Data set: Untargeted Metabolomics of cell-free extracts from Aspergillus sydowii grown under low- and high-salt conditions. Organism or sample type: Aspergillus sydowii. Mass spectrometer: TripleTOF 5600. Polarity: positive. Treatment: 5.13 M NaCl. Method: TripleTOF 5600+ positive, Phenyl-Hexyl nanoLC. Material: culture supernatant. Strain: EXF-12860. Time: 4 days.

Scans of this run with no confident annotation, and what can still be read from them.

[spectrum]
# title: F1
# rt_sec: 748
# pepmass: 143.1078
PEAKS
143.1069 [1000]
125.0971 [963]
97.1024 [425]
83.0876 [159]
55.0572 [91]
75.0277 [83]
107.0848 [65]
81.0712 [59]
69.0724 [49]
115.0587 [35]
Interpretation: C8H15O2+; most likely C8H14O2 as [M+H]+. No structure assigned. A better scan would help confirm this. Estimated probability 0.72.
Chance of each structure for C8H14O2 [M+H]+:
0.16 CCCC1CCCC(=O)O1
0.03 2-hydroxy-2,5,5-trimethylcyclopentan-1-one, CC1(C)CCC(C)(O)C1=O
0.81 other

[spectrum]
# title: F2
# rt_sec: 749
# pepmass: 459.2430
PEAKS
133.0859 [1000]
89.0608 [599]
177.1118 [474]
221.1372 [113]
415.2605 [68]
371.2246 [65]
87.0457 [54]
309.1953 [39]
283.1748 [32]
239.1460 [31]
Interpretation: C19H39O12+; most likely C19H38O12 as [M+H]+. No structure assigned. Estimated probability 0.75.
Chance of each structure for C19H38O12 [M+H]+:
0.29 O=C(O)OCCOCCOCCOCCOCCOCCOCCOCCOCCO
0.71 other

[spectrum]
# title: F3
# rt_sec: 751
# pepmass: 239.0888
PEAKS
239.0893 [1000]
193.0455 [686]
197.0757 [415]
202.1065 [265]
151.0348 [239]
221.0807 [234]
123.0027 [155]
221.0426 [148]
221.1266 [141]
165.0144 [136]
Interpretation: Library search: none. No formula scored well.

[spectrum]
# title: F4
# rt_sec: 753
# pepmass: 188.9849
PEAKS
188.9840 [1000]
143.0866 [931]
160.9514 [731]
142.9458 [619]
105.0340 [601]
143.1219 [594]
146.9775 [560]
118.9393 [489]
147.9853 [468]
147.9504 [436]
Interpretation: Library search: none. No formula scored well.

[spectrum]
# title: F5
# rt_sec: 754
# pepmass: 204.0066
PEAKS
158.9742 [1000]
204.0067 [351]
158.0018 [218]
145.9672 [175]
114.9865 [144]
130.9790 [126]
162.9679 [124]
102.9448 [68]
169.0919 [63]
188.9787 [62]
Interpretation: Likely inorganic or metal-containing ion. Estimated probability 0.80.

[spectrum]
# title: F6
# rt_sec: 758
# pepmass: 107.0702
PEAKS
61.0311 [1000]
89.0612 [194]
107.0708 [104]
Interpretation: C4H11O3+; most likely C4H10O3 as [M+H]+. No structure assigned. Some main peaks are unassigned, so the spectrum may be mixed.

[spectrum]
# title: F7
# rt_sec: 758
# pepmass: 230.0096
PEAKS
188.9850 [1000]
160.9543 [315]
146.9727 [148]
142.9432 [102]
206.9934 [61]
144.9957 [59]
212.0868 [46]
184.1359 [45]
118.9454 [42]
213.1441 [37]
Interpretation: Likely inorganic or metal-containing ion. Estimated probability 0.80.

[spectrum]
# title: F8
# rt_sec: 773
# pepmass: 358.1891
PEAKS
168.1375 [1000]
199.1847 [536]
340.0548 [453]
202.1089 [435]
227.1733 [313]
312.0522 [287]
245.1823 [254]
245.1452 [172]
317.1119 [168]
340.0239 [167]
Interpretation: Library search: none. No formula scored well.

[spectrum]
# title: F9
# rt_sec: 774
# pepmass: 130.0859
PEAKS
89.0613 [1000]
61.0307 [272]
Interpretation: Tentative composition C6H12NO2+. The call may need more than this one scan. Some main peaks are unassigned, so the spectrum may be mixed.

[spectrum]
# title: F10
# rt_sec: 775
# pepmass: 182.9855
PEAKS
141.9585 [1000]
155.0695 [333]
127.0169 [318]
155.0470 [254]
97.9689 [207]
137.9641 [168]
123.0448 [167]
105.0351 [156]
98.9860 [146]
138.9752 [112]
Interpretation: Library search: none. No formula scored well. Precursor loses CH3NO to 137.9641.

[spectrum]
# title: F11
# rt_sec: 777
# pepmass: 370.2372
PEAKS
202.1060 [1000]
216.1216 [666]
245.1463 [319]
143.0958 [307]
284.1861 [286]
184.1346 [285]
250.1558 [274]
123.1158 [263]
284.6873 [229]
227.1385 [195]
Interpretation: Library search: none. No formula scored well.

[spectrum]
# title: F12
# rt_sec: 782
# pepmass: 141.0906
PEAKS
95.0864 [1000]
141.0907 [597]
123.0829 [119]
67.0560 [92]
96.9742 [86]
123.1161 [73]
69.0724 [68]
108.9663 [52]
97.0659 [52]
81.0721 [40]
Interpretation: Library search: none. Tentative formulas, best first: C8H13O2+ (score 0.92, explains 35%). By mass alone: 97.0659 C6H9O+, 95.0864 C7H11+.

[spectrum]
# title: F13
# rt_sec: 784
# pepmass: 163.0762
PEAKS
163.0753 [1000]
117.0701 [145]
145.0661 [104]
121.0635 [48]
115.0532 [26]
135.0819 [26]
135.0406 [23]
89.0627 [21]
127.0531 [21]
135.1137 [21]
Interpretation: Tentative composition C10H11O2+. A better scan would help confirm this. Estimated probability 0.90.

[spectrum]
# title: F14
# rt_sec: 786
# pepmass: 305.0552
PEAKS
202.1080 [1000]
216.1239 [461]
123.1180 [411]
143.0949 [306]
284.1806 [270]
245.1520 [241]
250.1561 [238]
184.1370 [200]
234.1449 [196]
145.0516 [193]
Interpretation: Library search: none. No formula scored well.

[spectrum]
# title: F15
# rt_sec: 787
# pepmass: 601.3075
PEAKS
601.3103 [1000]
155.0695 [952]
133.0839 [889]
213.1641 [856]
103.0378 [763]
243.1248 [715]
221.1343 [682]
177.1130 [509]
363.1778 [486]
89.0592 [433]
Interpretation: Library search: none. No formula scored well. By mass alone: 89.0592 C4H9O2+.
